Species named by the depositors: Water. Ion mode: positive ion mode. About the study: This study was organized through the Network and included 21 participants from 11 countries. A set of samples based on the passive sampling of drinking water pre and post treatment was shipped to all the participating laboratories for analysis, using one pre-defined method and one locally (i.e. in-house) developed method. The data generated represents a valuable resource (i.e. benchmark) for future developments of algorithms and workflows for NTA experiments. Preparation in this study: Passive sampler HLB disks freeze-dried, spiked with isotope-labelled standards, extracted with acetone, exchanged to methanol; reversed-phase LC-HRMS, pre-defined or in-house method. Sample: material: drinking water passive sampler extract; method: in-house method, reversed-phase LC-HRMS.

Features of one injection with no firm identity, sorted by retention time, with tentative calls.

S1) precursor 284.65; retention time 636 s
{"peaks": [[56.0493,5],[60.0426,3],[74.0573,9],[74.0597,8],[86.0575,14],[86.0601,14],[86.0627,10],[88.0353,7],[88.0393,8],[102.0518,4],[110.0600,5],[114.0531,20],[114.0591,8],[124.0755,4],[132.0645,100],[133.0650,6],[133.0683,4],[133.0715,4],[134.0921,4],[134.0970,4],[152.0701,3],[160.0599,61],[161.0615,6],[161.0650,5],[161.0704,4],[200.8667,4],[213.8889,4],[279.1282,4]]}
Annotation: Fragments with one fitting formula: 74.0597 C3H8NO+, 56.0493 C3H6N+.

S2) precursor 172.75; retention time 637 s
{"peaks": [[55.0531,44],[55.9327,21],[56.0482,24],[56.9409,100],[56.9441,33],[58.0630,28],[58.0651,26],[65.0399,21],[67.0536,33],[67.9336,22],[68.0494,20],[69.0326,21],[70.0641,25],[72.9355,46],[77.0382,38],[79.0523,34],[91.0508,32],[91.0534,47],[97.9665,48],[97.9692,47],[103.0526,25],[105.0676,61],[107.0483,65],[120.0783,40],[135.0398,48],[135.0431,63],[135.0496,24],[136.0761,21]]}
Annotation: No confident match or formula.

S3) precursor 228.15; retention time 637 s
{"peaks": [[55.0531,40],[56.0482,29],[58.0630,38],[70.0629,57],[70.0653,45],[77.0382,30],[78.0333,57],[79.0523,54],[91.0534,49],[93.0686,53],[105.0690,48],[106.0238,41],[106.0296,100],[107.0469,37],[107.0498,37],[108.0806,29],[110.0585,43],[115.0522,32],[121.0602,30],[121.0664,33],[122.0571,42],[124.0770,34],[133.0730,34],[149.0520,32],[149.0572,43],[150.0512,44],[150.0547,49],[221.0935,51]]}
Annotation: Fragments with one fitting formula: 108.0806 C7H10N+, 77.0382 C6H5+, 70.0653 C4H8N+. Commonly read as 70.0653 (proline immonium), though other structures fit.
